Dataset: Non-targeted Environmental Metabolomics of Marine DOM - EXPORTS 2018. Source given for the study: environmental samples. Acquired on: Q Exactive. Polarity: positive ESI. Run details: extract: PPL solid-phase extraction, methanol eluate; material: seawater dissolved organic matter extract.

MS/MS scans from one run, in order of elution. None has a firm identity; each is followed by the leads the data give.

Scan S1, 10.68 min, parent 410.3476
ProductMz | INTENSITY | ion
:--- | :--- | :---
89.0598 | 100 | 
133.0860 | 63 | 
239.1490 | 46 | C10H23O6+
393.3217 | 25 | C21H45O6+ (loss of NH3)
85.1012 | 23 | C6H13+
97.0649 | 14 | C6H9O+
238.1138 | 12 | 
237.1095 | 11 | 
177.1119 | 10 | 
123.0418 | 9 | 
113.0595 | 9 | C6H9O2+
369.2017 | 8 | 
352.1827 | 7 | 
97.1012 | 7 | C7H13+
99.0438 | 7 | C5H7O2+
95.0854 | 6 | C7H11+
83.0856 | 6 | C6H11+
101.0598 | 6 | C5H9O2+
81.0701 | 6 | C6H9+
123.1167 | 6 | C9H15+
179.0677 | 6 | 
123.0805 | 6 | 
111.0800 | 5 | C7H11O+
115.0754 | 5 | C6H11O2+
80.9480 | 5 | 
137.0963 | 4 | C9H13O+
131.0706 | 4 | C6H11O3+
107.0853 | 4 | C8H11+
85.0653 | 4 | C5H9O+
109.0649 | 4 | 
95.0491 | 4 | 
369.0654 | 4 | 
243.2312 | 4 | 
87.0442 | 4 | 
169.0852 | 4 | 
121.1008 | 3 | 
Assignment: [M+NH4]+ of C21H44O6; a weak lead is 2-[2-[2-[2-(2-undecoxyethoxy)ethoxy]ethoxy]ethoxy]ethanol, CCCCCCCCCCCOCCOCCOCCOCCOCCO or something close to it. Class: Organooxygen compounds.
Possible structures for C21H44O6 [M+NH4]+ (probability): 2-[2-[2-[2-(2-undecoxyethoxy)ethoxy]ethoxy]ethoxy]ethanol, CCCCCCCCCCCOCCOCCOCCOCCOCCO: 0.61 | CC(C)CCCCCCCCOCCOCCOCCOCCOCCO: 0.05 | something else: 0.34

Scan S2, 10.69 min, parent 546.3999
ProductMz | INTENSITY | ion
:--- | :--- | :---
89.0598 | 100 | 
133.0860 | 74 | 
291.2319 | 41 | C19H31O2+
121.0648 | 35 | C8H9O+
85.1013 | 28 | C6H13+
165.0911 | 28 | C10H13O2+
247.2057 | 27 | C17H27O+
529.3733 | 21 | C29H53O8+ (loss of NH3)
403.2334 | 21 | C20H35O8+
177.1124 | 20 | 
209.1174 | 13 | C12H17O3+
147.0804 | 12 | C10H11O+
87.0443 | 11 | C4H7O2+
335.2581 | 9 | 
163.1116 | 6 | C11H15O+
149.0964 | 6 | C10H13O+
135.0806 | 5 | C9H11O+
123.0804 | 4 | 
93.0699 | 4 | C7H9+
131.0704 | 4 | C6H11O3+
315.1813 | 4 | 
191.1064 | 3 | 
95.0857 | 3 | 
Assignment: [M+NH4]+ of C29H52O8; a weak lead is CCCCCCCCCc1ccc(OCCOCCOCCOCCOCCOCCOCCO)cc1 or something close to it. Class: Benzene and substituted derivatives.
Possible structures for C29H52O8 [M+NH4]+ (probability): CCCCCCCCCc1ccc(OCCOCCOCCOCCOCCOCCOCCO)cc1: 0.22 | CCCCCCC(C)(C)c1ccc(OCCOCCOCCOCCOCCOCCOCCO)cc1: 0.18 | something else: 0.60

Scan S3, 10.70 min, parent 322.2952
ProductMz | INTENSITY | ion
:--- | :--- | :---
89.0598 | 100 | 
151.0966 | 96 | C6H15O4+
133.0858 | 29 | 
99.0441 | 25 | C5H7O2+
305.2698 | 23 | C17H37O4+ (loss of NH3)
111.0805 | 22 | C7H11O+
97.0648 | 21 | C6H9O+
85.1013 | 18 | C6H13+
95.0856 | 12 | C7H11+
113.0597 | 9 | C6H9O2+
85.0285 | 8 | C4H5O2+
83.0492 | 7 | C5H7O+
107.0704 | 6 | C4H11O3+
123.0806 | 6 | 
101.0597 | 6 | C5H9O2+
85.0650 | 5 | C5H9O+
83.0855 | 4 | 
281.1339 | 4 | 
115.0757 | 4 | 
99.0801 | 4 | 
93.0700 | 3 | 
Assignment: [M+NH4]+ of C17H36O4; a weak lead is 2-[2-(2-undecoxyethoxy)ethoxy]ethanol, CCCCCCCCCCCOCCOCCOCCO or something close to it. Class: Organooxygen compounds.
Possible structures for C17H36O4 [M+NH4]+ (probability): 2-[2-(2-undecoxyethoxy)ethoxy]ethanol, CCCCCCCCCCCOCCOCCOCCO: 0.22 | something else: 0.78

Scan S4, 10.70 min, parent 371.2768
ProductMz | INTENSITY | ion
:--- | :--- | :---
371.2766 | 100 | C19H40NaO5+ precursor
123.0417 | 22 | 
228.1314 | 16 | 
121.0647 | 14 | C8H9O+
227.1277 | 13 | 
223.0940 | 11 | 
209.0788 | 10 | 
123.0804 | 10 | 
165.0911 | 10 | 
122.0678 | 9 | 
89.0598 | 9 | 
137.0573 | 8 | 
166.0944 | 7 | 
85.1014 | 7 | C6H13+
197.0789 | 6 | 
133.0856 | 6 | 
95.0856 | 6 | C7H11+
97.0648 | 5 | C6H9O+
283.1148 | 5 | 
181.0832 | 5 | 
109.1013 | 5 | C8H13+
297.1312 | 4 | 
93.0698 | 4 | C7H9+
99.0438 | 4 | C5H7O2+
255.1194 | 4 | 
123.1168 | 4 | C9H15+
125.0211 | 4 | 
81.0701 | 4 | C6H9+
121.1012 | 4 | C9H13+
83.0857 | 4 | C6H11+
163.0735 | 4 | 
211.0939 | 3 | 
282.2787 | 3 | 
311.1644 | 3 | 
95.0489 | 3 | C6H7O+
113.0599 | 3 | C6H9O2+
Assignment: Likely formula C19H40O5 ([M+Na]+, ion C19H40NaO5+). Class: Organooxygen compounds. This ion alone may not settle the call.

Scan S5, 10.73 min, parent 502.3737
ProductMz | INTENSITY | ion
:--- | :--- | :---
89.0598 | 100 | 
133.0859 | 71 | 
121.0648 | 61 | C8H9O+
359.2067 | 47 | C18H31O7+
165.0911 | 46 | C10H13O2+
291.2318 | 38 | 
485.3482 | 27 | C27H49O7+ (loss of NH3)
85.1013 | 24 | C6H13+
247.2056 | 22 | C17H27O+
177.1124 | 18 | 
209.1174 | 16 | C12H17O3+
147.0804 | 14 | C10H11O+
149.0963 | 11 | C10H13O+
93.0699 | 9 | C7H9+
135.0803 | 9 | C9H11O+
87.0441 | 8 | C4H7O2+
123.0803 | 8 | 
163.1117 | 7 | C11H15O+
335.2573 | 7 | 
271.1528 | 6 | 
95.0858 | 6 | C7H11+
109.1012 | 6 | C8H13+
97.0650 | 5 | C6H9O+
502.3699 | 5 | C27H52NO7+ precursor
119.0856 | 4 | C9H11+
123.0418 | 4 | 
91.0544 | 4 | 
113.0599 | 4 | 
107.0857 | 3 | 
315.1799 | 3 | 
119.0493 | 3 | 
121.1012 | 3 | 
Assignment: [M+NH4]+ of C27H48O7; a weak lead is CCCCCCCCCc1ccc(OCCOCCOCCOCCOCCOCCO)cc1 or something close to it. Class: Benzene and substituted derivatives.
Possible structures for C27H48O7 [M+NH4]+ (probability): CCCCCCC(C)(C)c1ccc(OCCOCCOCCOCCOCCOCCO)cc1: 0.21 | CCCCCCCCCc1ccc(OCCOCCOCCOCCOCCOCCO)cc1: 0.14 | something else: 0.65

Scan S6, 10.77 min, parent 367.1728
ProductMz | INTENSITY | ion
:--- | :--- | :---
237.1099 | 100 | C11H18NaO4+
123.0417 | 81 | C5H8NaO2+
367.1711 | 71 | C17H28NaO7+ precursor
137.0573 | 61 | C6H10NaO2+
179.0680 | 41 | C8H12NaO3+
121.0624 | 21 | C6H10NaO+
193.0838 | 19 | C9H14NaO3+
293.1362 | 18 | C14H22NaO5+ (loss of C3H6O2)
125.0211 | 15 | C4H6NaO3+
309.1309 | 13 | C14H22NaO6+ (loss of C3H6O)
309.1668 | 12 | C15H26NaO5+ (loss of C2H2O2)
195.0991 | 12 | C9H16NaO3+
209.0782 | 12 | C9H14NaO4+
181.0832 | 12 | C8H14NaO3+
123.0805 | 9 | 
162.9979 | 9 | 
235.0950 | 8 | C11H16NaO4+
249.1098 | 8 | C12H18NaO4+
177.0889 | 8 | C9H14NaO2+
165.0526 | 7 | C7H10NaO3+
235.1301 | 7 | C12H20NaO3+
95.0856 | 7 | C7H11+
307.1505 | 7 | C15H24NaO5+ (loss of C2H4O2)
109.1013 | 6 | C8H13+
163.0732 | 6 | C8H12NaO2+
352.1819 | 6 | 
251.1259 | 6 | C12H20NaO4+
164.0806 | 6 | 
109.0649 | 5 | C7H9O+
265.1419 | 5 | C13H22NaO4+
137.0961 | 5 | C9H13O+
113.0593 | 5 | C6H9O2+
253.1049 | 5 | C11H18NaO5+
279.1559 | 5 | C14H24NaO4+ (loss of C3H4O3)
221.1146 | 4 | C11H18NaO3+
221.0782 | 4 | C10H14NaO4+
Assignment: Likely formula C17H28O7 ([M+Na]+, ion C17H28NaO7+).

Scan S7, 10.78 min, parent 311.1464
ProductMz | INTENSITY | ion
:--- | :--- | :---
311.1469 | 100 | C14H24NaO6+ precursor
237.1099 | 50 | C11H18NaO4+ (loss of C3H6O2)
123.0417 | 47 | C5H8NaO2+
181.0836 | 27 | C8H14NaO3+
137.0574 | 21 | C6H10NaO2+
179.0680 | 18 | C8H12NaO3+
193.0838 | 17 | C9H14NaO3+
175.0345 | 10 | 
125.0211 | 9 | C4H6NaO3+
253.1044 | 8 | C11H18NaO5+ (loss of C3H6O)
123.0805 | 8 | 
253.1414 | 7 | C12H22NaO4+ (loss of C2H2O2)
121.0625 | 7 | C6H10NaO+
97.0648 | 6 | C6H9O+
195.0993 | 5 | C9H16NaO3+
95.0855 | 5 | C7H11+
109.1013 | 4 | C8H13+
123.1166 | 4 | C9H15+
251.1236 | 4 | 
223.0947 | 4 | C10H16NaO4+ (loss of C4H8O2)
99.0442 | 3 | C5H7O2+
121.1013 | 3 | C9H13+
139.0745 | 3 | C8H11O2+
95.0471 | 3 | C4H8NaO+
138.0650 | 3 | 
107.0856 | 3 | C8H11+
113.0597 | 3 | C6H9O2+
101.0598 | 3 | C5H9O2+
197.0784 | 2 | C8H14NaO4+
165.0524 | 2 | C7H10NaO3+
270.2786 | 2 | 
137.0964 | 2 | C9H13O+
80.0236 | 2 | 
135.0801 | 2 | 
135.1169 | 2 | 
179.1053 | 2 | 
Assignment: Likely formula C14H24O6 ([M+Na]+, ion C14H24NaO6+).

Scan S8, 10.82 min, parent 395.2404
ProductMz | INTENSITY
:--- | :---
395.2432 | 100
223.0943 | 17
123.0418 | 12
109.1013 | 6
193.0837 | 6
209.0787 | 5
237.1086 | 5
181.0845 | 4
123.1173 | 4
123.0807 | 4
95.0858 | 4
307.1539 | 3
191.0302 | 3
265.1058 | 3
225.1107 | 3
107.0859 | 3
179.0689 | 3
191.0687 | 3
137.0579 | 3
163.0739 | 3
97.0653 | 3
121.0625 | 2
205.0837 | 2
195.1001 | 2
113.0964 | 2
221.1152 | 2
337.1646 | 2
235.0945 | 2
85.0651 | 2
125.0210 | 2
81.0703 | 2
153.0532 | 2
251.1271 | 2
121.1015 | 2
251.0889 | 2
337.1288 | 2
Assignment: Fragments with one fitting formula: 123.1173 C9H15+, 121.1015 C9H13+, 113.0964 C7H13O+, 109.1013 C8H13+, 107.0859 C8H11+, 97.0653 C6H9O+, 95.0858 C7H11+, 85.0651 C5H9O+, 81.0703 C6H9+. No formula scored well. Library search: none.

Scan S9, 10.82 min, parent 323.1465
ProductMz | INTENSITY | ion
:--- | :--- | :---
323.1467 | 100 | C15H24NaO6+ precursor
265.1048 | 31 | C12H18NaO5+ (loss of C3H6O)
235.1307 | 15 | C12H20NaO3+ (loss of C3H4O3)
123.0416 | 7 | C5H8NaO2+
193.0836 | 6 | C9H14NaO3+
177.0888 | 6 | C9H14NaO2+
209.0784 | 6 | C9H14NaO4+
237.1103 | 4 | C11H18NaO4+ (loss of C4H6O2)
137.0574 | 3 | C6H10NaO2+
277.1421 | 3 | C14H22NaO4+ (loss of CH2O2)
123.0804 | 3 | 
95.0856 | 3 | C7H11+
191.0671 | 3 | C9H12NaO3+
109.1013 | 3 | C8H13+
179.0676 | 2 | C8H12NaO3+
219.0995 | 2 | C11H16NaO3+
223.0936 | 2 | C10H16NaO4+
123.1168 | 2 | C9H15+
121.1009 | 2 | C9H13+
263.1252 | 2 | C13H20NaO4+ (loss of C2H4O2)
249.1091 | 2 | C12H18NaO4+ (loss of C3H6O2)
97.0649 | 1 | C6H9O+
121.0623 | 1 | C6H10NaO+
137.0963 | 1 | 
81.0701 | 1 | 
113.0595 | 1 | 
207.1359 | 1 | 
93.0698 | 1 | 
83.0856 | 1 | 
107.0856 | 1 | 
135.1168 | 1 | 
Assignment: Likely formula C15H24O6 ([M+Na]+, ion C15H24NaO6+).

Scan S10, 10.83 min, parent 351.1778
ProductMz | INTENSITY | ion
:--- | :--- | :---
351.1779 | 100 | C17H28NaO6+ precursor
293.1361 | 82 | C14H22NaO5+ (loss of C3H6O)
235.0943 | 24 | C11H16NaO4+
123.0417 | 21 | C5H8NaO2+
237.1094 | 10 | C11H18NaO4+
179.0680 | 9 | C8H12NaO3+
193.0837 | 8 | C9H14NaO3+
233.1151 | 6 | C12H18NaO3+
291.1566 | 6 | C15H24NaO4+ (loss of C2H4O2)
251.1255 | 5 | C12H20NaO4+
123.0808 | 5 | 
109.1014 | 5 | C8H13+
291.1206 | 3 | 
195.0991 | 3 | 
179.1053 | 3 | 
Assignment: Likely formula C17H28O6 ([M+Na]+, ion C17H28NaO6+).

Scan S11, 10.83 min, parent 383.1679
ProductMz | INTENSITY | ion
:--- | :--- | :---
123.0417 | 100 | C5H8NaO2+
137.0573 | 72 | C6H10NaO2+
121.0625 | 40 | C6H10NaO+
179.0680 | 34 | C8H12NaO3+
383.1661 | 32 | C17H28NaO8+ precursor
253.1045 | 32 | C11H18NaO5+
237.1105 | 31 | C11H18NaO4+
195.0993 | 26 | C9H16NaO3+
181.0836 | 20 | C8H14NaO3+
209.0784 | 20 | C9H14NaO4+
193.0837 | 20 | C9H14NaO3+
295.1508 | 19 | C14H24NaO5+ (loss of C3H4O3)
315.1907 | 17 | 
123.0804 | 15 | 
223.0934 | 14 | C10H16NaO4+
135.0782 | 14 | C7H12NaO+
95.0854 | 12 | C7H11+
125.0210 | 12 | C4H6NaO3+
109.1013 | 12 | C8H13+
211.0938 | 11 | C9H16NaO4+
309.1302 | 11 | C14H22NaO6+ (loss of C3H6O2)
197.0784 | 10 | C8H14NaO4+
151.0731 | 9 | C7H12NaO2+
177.0887 | 9 | C9H14NaO2+
163.0729 | 8 | C8H12NaO2+
267.1204 | 8 | C12H20NaO5+
164.0806 | 8 | 
235.1304 | 8 | C12H20NaO3+
153.0522 | 7 | C6H10NaO3+
109.0649 | 7 | C7H9O+
253.1407 | 7 | C12H22NaO4+
325.1623 | 7 | C15H26NaO6+ (loss of C2H2O2)
169.0473 | 7 | C6H10NaO4+
251.1244 | 7 | 
101.0599 | 6 | C5H9O2+
137.0961 | 6 | C9H13O+
Assignment: Likely formula C17H28O8 ([M+Na]+, ion C17H28NaO8+).

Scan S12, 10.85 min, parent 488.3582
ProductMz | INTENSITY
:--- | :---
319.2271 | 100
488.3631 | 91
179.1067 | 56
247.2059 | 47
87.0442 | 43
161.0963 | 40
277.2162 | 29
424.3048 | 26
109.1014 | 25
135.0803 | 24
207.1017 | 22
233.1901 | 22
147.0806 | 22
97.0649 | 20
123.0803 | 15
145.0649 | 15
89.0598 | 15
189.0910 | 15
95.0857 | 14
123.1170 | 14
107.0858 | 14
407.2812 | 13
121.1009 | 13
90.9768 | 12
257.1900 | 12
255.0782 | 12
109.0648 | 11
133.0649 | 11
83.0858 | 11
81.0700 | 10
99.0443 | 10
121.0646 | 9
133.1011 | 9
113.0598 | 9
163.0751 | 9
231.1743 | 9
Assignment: Fragments with one fitting formula: 133.1011 C10H13+, 123.1170 C9H15+, 121.1009 C9H13+, 113.0598 C6H9O2+, 109.1014 C8H13+, 109.0648 C7H9O+, 107.0858 C8H11+, 99.0443 C5H7O2+, 97.0649 C6H9O+, 95.0857 C7H11+, 89.0598 C4H9O2+, 87.0442 C4H7O2+, 83.0858 C6H11+, 81.0700 C6H9+. Candidate ion formulas, none certain: C26H50NO7+ (score 0.45, explains 85%). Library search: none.

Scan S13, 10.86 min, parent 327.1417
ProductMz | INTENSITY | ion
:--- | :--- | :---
137.0573 | 100 | C6H10NaO2+
123.0416 | 98 | C5H8NaO2+
197.0785 | 86 | C8H14NaO4+
327.1410 | 81 | C14H24NaO7+ precursor
125.0211 | 32 | C4H6NaO3+
191.0292 | 29 | 
121.0624 | 27 | C6H10NaO+
253.1041 | 24 | C11H18NaO5+ (loss of C3H6O2)
139.0735 | 23 | C6H12NaO2+
89.0710 | 23 | 
282.2801 | 23 | 
123.0807 | 21 | 
181.0840 | 18 | C8H14NaO3+
195.0986 | 17 | C9H16NaO3+
95.0855 | 16 | C7H11+
237.1099 | 14 | C11H18NaO4+ (loss of C3H6O3)
90.9767 | 14 | 
132.9869 | 14 | 
97.0647 | 13 | C6H9O+
111.0802 | 13 | C7H11O+
179.0679 | 12 | C8H12NaO3+
121.1011 | 10 | C9H13+
113.0595 | 9 | C6H9O2+
109.1013 | 9 | C8H13+
253.1415 | 9 | C12H22NaO4+ (loss of C2H2O3)
269.1347 | 9 | 
155.0677 | 8 | C6H12NaO3+
99.0441 | 8 | C5H7O2+
109.0649 | 8 | C7H9O+
89.0596 | 7 | C4H9O2+
101.0596 | 7 | C5H9O2+
133.0857 | 7 | C6H13O3+
209.0783 | 7 | C9H14NaO4+
115.0755 | 7 | C6H11O2+
164.0804 | 7 | 
139.0363 | 6 | C5H8NaO3+
Assignment: Best ion formula, uncertain: C14H24NaO7+.

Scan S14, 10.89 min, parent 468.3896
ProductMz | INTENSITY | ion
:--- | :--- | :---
89.0598 | 100 | 
133.0860 | 50 | 
451.3630 | 20 | C24H51O7+ (loss of NH3)
177.1123 | 17 | 
85.1013 | 17 | C6H13+
283.1752 | 13 | C12H27O7+
257.2477 | 7 | C16H33O2+
301.2741 | 4 | 
97.1013 | 3 | 
117.0910 | 3 | 
Assignment: Likely formula C24H50O7 ([M+NH4]+, ion C24H54NO7+). Class: Organooxygen compounds.
Possible structures for C24H50O7 [M+NH4]+ (probability): Hexaethylene glycol monododecyl ether, CCCCCCCCCCCCOCCOCCOCCOCCOCCOCCO: 0.38 | CCCCCCCCCCC(C)OCCOCCOCCOCCOCCOCCO (in silico): 0.05 | something else: 0.57

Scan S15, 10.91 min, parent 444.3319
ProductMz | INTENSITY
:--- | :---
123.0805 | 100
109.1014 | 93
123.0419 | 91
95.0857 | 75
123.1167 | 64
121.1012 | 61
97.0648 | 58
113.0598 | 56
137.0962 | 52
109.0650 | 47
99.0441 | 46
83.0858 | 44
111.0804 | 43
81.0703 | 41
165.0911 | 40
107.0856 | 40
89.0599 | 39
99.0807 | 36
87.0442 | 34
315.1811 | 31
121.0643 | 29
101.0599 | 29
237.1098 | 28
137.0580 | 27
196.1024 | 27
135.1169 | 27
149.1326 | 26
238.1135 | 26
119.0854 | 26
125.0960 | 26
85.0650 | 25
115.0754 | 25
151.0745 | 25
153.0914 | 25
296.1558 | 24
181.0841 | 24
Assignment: Fragments with one fitting formula: 149.1326 C11H17+, 137.0962 C9H13O+, 135.1169 C10H15+, 125.0960 C8H13O+, 123.1167 C9H15+, 121.1012 C9H13+, 119.0854 C9H11+, 115.0754 C6H11O2+, 113.0598 C6H9O2+, 111.0804 C7H11O+, 109.1014 C8H13+, 109.0650 C7H9O+, 107.0856 C8H11+, 101.0599 C5H9O2+, 99.0807 C6H11O+, 99.0441 C5H7O2+, 97.0648 C6H9O+, 95.0857 C7H11+, 89.0599 C4H9O2+, 87.0442 C4H7O2+, 85.0650 C5H9O+, 83.0858 C6H11+, 81.0703 C6H9+. Possible markers: 89.0599 (polyethylene glycol unit). No formula scored well. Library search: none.
